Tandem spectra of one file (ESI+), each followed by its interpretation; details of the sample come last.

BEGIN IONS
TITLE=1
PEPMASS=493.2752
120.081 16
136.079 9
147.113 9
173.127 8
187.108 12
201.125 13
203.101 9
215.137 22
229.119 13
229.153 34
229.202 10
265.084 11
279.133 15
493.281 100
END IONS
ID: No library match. No confident formula. By mass alone: 120.081 C8H10N+. Observed at 208 s.

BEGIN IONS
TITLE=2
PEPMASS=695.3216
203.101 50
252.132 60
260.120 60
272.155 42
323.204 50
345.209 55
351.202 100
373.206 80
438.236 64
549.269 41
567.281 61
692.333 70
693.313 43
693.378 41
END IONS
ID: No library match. No confident formula. Losses from the precursor: C6H10O4 to 549.269. Observed at 209 s.

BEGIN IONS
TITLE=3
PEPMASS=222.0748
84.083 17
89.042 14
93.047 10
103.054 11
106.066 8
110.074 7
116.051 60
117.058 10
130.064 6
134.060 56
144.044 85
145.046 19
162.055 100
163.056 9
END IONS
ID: Tentative composition C11H12NO4+. The call may need more than this one scan. Observed at 209 s.
Peak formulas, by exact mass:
- 162.055: C9H8NO2+ (loss of C2H4O2)
- 144.044: C9H6NO+ (loss of C2H6O3)
- 134.060: C8H8NO+ (loss of C3H4O3)
- 106.066: C7H8N+
- 103.054: C8H7+
Candidates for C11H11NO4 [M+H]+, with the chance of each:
- 3,5-dihydroxy-3-(2-oxopropyl)-1H-indol-2-one, CC(=O)CC1(O)C(=O)Nc2ccc(O)cc21: 0.10
- Methyl 5-hydroxyoxindole-3-acetate, COC(=O)CC1C(=O)Nc2ccc(O)cc21: 0.07
- none of these: 0.83

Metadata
Species: Mus musculus
Acquired on: maXis 4G
Preparation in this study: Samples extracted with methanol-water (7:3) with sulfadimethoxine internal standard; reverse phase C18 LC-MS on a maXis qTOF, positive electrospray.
Sample metadata: extract: methanol-water (7:3); material: jejunum; treatment: glycocholic acid gavage
Study: Bile acids gavage experiment
MassIVE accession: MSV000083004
